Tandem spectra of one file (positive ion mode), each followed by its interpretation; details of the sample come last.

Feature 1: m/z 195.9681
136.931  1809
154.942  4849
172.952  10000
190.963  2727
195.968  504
Likely inorganic or metal-containing ion. It comes off at 0.3 min.

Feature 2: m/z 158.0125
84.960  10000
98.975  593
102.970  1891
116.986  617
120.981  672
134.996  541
Reads as calcium adduct ion (CaC4H8NO3+). It comes off at 0.3 min.

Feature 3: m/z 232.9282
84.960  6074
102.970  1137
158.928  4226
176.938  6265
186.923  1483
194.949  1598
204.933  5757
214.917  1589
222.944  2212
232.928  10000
Likely inorganic or metal-containing ion. It comes off at 0.3 min.

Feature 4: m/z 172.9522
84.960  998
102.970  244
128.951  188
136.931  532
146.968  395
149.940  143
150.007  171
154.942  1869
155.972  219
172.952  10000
Likely inorganic or metal-containing ion. It comes off at 0.4 min.

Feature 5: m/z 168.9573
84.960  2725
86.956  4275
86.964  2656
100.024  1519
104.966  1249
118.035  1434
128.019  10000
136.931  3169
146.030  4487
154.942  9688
Likely inorganic or metal-containing ion. It comes off at 0.4 min.

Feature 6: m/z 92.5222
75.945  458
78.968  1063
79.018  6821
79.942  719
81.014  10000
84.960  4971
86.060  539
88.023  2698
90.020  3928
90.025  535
Not annotated. It comes off at 0.4 min.

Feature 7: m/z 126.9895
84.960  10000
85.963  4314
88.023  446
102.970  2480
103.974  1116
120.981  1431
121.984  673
Likely inorganic or metal-containing ion. It comes off at 0.4 min.

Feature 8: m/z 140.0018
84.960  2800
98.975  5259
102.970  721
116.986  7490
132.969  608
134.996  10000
Likely inorganic or metal-containing ion. It comes off at 0.4 min.

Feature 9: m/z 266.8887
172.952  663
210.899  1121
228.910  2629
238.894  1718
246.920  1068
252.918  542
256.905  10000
Likely inorganic or metal-containing ion. It comes off at 0.4 min.

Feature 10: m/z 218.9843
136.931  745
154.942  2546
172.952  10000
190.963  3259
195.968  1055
Likely inorganic or metal-containing ion. It comes off at 0.4 min.

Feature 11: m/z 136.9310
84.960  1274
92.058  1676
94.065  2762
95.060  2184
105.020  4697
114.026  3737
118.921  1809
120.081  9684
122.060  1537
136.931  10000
Precursor loses H2O to 118.921. It comes off at 0.4 min.

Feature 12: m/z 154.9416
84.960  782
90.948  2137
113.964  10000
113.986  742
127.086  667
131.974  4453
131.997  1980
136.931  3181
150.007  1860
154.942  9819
Precursor loses H2O to 136.931. It comes off at 0.5 min.

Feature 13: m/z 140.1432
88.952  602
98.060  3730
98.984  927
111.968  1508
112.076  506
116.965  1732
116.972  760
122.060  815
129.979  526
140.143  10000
Unknown. It comes off at 0.8 min.

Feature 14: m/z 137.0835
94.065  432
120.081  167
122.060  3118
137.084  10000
By mass alone: 122.060 C7H8NO+, 120.081 C8H10N+, 94.065 C6H8N+. It comes off at 0.8 min.

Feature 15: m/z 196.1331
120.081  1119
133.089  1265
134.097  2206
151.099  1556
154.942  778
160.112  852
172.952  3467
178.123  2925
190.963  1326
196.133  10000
Ion formula C11H18NO2+; adduct and structure open. Class: Benzene and substituted derivatives. It comes off at 0.9 min.
Peaks:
- m/z 120.081 C8H10N+ (C3H8O2 lost)
- m/z 134.097 C9H12N+ (C2H6O2 lost)
- m/z 151.099 C9H13NO+•
- m/z 160.112 C11H14N+ (2 H2O lost)
- m/z 178.123 C11H16NO+ (H2O lost)
- m/z 196.133 precursor

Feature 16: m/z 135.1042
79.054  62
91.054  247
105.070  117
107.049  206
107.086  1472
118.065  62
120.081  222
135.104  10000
By mass alone: 120.081 C8H10N+, 107.086 C8H11+, 105.070 C8H9+, 91.054 C7H7+. It comes off at 1.1 min.

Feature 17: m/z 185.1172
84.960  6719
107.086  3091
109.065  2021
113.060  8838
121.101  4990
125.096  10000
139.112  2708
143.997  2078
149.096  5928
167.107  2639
C10H17O3+; most likely C10H16O3 as [M+H]+. No structure assigned. It comes off at 1.2 min.
Peaks:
- m/z 107.086 C8H11+ (C2H6O3 lost)
- m/z 109.065 C7H9O+ (C3H8O2 lost)
- m/z 113.060 C6H9O2+ (C4H8O lost)
- m/z 121.101 C9H13+ (CH2O2 + H2O lost)
- m/z 125.096 C8H13O+ (C2H4O2 lost)
- m/z 139.112 C9H15O+ (CH2O2 lost)
- m/z 149.096 C10H13O+ (2 H2O lost)
- m/z 167.107 C10H15O2+ (H2O lost)

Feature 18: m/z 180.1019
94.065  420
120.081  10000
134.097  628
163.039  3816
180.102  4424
C10H14NO2+; most likely C10H13NO2 as [M+H]+. No structure assigned. It comes off at 1.3 min.
Peaks:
- m/z 94.065 C6H8N+ (C4H6O2 lost)
- m/z 120.081 C8H10N+ (C2H4O2 lost)
- m/z 134.097 C9H12N+ (CH2O2 lost)
- m/z 180.102 precursor

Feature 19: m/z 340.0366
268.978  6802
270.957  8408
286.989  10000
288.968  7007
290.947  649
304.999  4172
Likely inorganic or metal-containing ion. It comes off at 1.6 min.

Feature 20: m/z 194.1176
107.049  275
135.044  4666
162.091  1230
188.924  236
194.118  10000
C11H16NO2+; most likely C11H15NO2 as [M+H]+. No structure assigned. It comes off at 1.7 min.
Peaks:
- m/z 107.049 C7H7O+ (C4H9NO lost)
- m/z 135.044 C8H7O2+ (C3H9N lost)
- m/z 162.091 C10H12NO+ (CH4O lost)
- m/z 194.118 precursor

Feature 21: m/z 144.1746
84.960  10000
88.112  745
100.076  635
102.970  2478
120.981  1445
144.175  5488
Tentative composition C9H22N+. Some main peaks are unassigned, so the spectrum may be mixed. It comes off at 1.7 min.

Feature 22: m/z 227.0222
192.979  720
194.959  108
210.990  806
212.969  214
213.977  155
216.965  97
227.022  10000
Likely inorganic or metal-containing ion. It comes off at 1.8 min.

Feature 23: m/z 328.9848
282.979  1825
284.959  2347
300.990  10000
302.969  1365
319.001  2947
Precursor loses CO to 300.990, CH2O2 to 282.979. It comes off at 1.8 min.

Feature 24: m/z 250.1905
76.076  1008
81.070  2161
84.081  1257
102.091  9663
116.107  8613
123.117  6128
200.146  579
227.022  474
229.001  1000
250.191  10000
By mass alone: 123.117 C9H15+, 116.107 C6H14NO+, 102.091 C5H12NO+, 84.081 C5H10N+, 81.070 C6H9+, 76.076 C3H10NO+. Tentative formulas, best first: C14H24N3O+, score 0.21. It comes off at 1.8 min.

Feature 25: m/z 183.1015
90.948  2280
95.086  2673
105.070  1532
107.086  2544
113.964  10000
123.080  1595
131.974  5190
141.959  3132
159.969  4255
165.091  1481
C10H15O3+; most likely C10H14O3 as [M+H]+. No structure assigned. Some main peaks are unassigned, so the spectrum may be mixed. It comes off at 2.1 min.

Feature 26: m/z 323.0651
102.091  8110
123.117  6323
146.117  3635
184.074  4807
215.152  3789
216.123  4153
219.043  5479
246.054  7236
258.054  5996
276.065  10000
By mass alone: 102.091 C5H12NO+. It comes off at 2.2 min.

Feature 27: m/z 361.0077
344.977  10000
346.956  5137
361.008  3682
Likely inorganic or metal-containing ion. It comes off at 2.5 min.

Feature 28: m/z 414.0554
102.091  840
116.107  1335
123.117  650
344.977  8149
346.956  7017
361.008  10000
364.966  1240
Likely inorganic or metal-containing ion. It comes off at 2.5 min.

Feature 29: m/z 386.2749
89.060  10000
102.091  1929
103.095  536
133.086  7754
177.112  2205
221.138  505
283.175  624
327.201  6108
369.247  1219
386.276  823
[M+NH4]+ of C17H36O8; best candidate, uncertain: CC(C)OCCOCCOCCOCCOCCOCCOCCO. Class: Organooxygen compounds. It comes off at 2.6 min.
Peaks:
- m/z 89.060 C4H9O2+
- m/z 133.086 C6H13O3+
- m/z 177.112 C8H17O4+
- m/z 283.175 C12H27O7+
- m/z 327.201 C14H31O8+ (C3H9N lost)
- m/z 369.247 C17H37O8+ (NH3 lost)
- m/z 386.276 precursor
Structure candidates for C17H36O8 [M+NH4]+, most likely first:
- 52% CC(C)OCCOCCOCCOCCOCCOCCOCCO
- 48% not listed

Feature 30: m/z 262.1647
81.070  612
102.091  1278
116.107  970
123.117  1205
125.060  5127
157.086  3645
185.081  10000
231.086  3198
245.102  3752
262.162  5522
By mass alone: 157.086 C8H13O3+, 123.117 C9H15+, 116.107 C6H14NO+, 102.091 C5H12NO+, 81.070 C6H9+. It comes off at 2.7 min.

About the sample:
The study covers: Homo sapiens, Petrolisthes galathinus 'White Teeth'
Acquired on: Q Exactive
Study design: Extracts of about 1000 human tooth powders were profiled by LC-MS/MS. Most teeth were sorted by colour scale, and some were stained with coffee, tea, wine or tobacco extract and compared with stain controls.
Extract: methanol-water (1:1)
Method: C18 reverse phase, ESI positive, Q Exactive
Title: phase2 1000 teeth
MassIVE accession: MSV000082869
